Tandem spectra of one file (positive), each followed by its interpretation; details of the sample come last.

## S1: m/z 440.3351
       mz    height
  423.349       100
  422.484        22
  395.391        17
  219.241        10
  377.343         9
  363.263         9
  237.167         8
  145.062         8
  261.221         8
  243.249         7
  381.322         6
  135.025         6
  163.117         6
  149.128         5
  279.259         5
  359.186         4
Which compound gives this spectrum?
Ion formula probably C25H46NO5+. This scan alone may not settle the call. Some main peaks are unassigned, so the spectrum may be mixed. Retention 608 s.

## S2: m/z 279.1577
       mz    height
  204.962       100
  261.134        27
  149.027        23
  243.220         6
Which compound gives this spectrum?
The ion is C16H23O4+. This scan alone may not settle the call. Some main peaks are unassigned, so the spectrum may be mixed. Retention 613 s.

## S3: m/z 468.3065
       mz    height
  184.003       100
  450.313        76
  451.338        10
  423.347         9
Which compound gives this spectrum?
Ion formula probably C22H47NO7P+. Retention 616 s.

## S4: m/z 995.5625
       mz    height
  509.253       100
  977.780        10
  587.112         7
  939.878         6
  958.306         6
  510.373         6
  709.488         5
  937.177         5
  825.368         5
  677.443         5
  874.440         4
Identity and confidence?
C58H86NaO8P2+; most likely C29H43O4P as [2M+Na]+. No structure assigned. This ion alone may not settle the call. Retention 620 s.

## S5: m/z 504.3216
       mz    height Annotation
  375.171       100 C21H28O4P+
  431.233        63 C25H36O4P+ loss of C4H11N
  487.295        17 C29H44O4P+ loss of NH3
  319.108         7 C17H20O4P+
What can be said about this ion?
Ion formula probably C29H47NO4P+. Retention 624 s.
Possible structures for C29H43O4P [M+NH4]+ (probability): 0.39 CC(C)(C)c1cc2c(c(C(C)(C)C)c1)OP(=O)(O)Oc1c(cc(C(C)(C)C)cc1C(C)(C)C)C2; 0.61 none of these

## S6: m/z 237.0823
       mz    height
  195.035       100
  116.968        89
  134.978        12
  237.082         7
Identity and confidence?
Probably not a sample metabolite as such: calcium adduct ion, CaC8H21O3S+. Retention 635 s.

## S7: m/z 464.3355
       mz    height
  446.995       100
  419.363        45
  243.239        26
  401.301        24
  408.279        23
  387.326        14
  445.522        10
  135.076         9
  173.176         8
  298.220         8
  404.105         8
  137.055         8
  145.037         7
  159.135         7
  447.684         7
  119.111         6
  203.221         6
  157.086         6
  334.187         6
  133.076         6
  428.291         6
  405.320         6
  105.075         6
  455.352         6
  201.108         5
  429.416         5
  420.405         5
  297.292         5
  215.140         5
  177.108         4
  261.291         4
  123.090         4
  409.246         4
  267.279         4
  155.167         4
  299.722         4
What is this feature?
Fragments with one fitting formula: 173.176 C8H21N4+, 157.086 C8H13O3+, 133.076 C8H9N2+. Retention 641 s.

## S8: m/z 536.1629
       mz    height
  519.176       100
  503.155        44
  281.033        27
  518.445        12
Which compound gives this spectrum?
Reads as siloxane background ion. This scan alone may not settle the call. Retention 643 s.

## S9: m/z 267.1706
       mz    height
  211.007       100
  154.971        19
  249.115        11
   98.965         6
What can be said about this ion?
The ion is C12H28O4P+. This scan alone may not settle the call. Some main peaks are unassigned, so the spectrum may be mixed. Retention 648 s.

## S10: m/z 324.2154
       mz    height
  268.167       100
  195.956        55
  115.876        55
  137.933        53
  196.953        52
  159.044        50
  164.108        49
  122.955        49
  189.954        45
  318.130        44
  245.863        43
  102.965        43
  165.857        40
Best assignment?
Ion formula probably C18H30NO4+. Retention 666 s.

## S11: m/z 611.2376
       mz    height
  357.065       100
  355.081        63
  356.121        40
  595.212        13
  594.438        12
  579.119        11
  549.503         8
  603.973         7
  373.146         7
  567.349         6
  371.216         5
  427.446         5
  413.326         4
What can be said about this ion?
Reads as siloxane background ion. This scan alone may not settle the call. Retention 668 s.

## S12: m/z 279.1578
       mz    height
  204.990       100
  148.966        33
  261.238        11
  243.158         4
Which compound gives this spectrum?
The ion is C16H23O4+. This scan alone may not settle the call. Some main peaks are unassigned, so the spectrum may be mixed. Retention 674 s.

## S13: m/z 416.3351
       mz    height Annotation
  416.335       100 C23H46NO5+ (precursor)
  145.049        23 C6H9O4+
  144.101        10 C7H14NO2+
  339.251         8 C20H35O4+ loss of C3H11NO
  103.039         7 C4H7O3+
  237.220         4 C16H29O+
  219.209         4 C16H27+
  135.116         2 C10H15+
   97.101         2  C7H13+
  121.101         2  C9H13+
  357.262         2 C20H37O5+ loss of C3H9N
  204.122         2 C9H18NO4+
  149.132         2 C11H17+
  139.111         1 C9H15O+
  153.127         1 C10H17O+
  111.117         1  C8H15+
  125.095         1 C8H13O+
   95.085         1  C7H11+
  109.101         1  C8H13+
  123.116         1  C9H15+
Which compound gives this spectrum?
Likely the lipid CAR 16:0;O (C23H45NO5, [M+H]+). Retention 677 s.

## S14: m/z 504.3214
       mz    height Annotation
  375.171       100 C21H28O4P+
  431.233        62 C25H36O4P+ loss of C4H11N
  487.295        19 C29H44O4P+ loss of NH3
  319.108         7 C17H20O4P+
Which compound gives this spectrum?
Ion formula probably C29H47NO4P+. Retention 691 s.
Possible structures for C29H43O4P [M+NH4]+ (probability): 0.39 CC(C)(C)c1cc2c(c(C(C)(C)C)c1)OP(=O)(O)Oc1c(cc(C(C)(C)C)cc1C(C)(C)C)C2; 0.61 none of these

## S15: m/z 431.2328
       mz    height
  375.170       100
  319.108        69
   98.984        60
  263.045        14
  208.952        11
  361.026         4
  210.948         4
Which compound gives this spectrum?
Ranked ion formulas (unconfirmed): C25H36O4P+, score 0.19. Precursor loses C4H8 to 375.170. Retention 699 s.

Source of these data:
Species: Mus musculus
MS platform: LTQ Orbitrap Velos
Preparation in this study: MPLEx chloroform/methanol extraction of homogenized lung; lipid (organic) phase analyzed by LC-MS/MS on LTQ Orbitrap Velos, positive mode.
Run details: time: 1 days; method: lipidomics LC-MS/MS positive mode, LTQ Orbitrap Velos; material: lung
Title: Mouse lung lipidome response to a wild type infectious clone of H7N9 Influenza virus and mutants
Keywords: omics, lipidomics, H7N9
Repository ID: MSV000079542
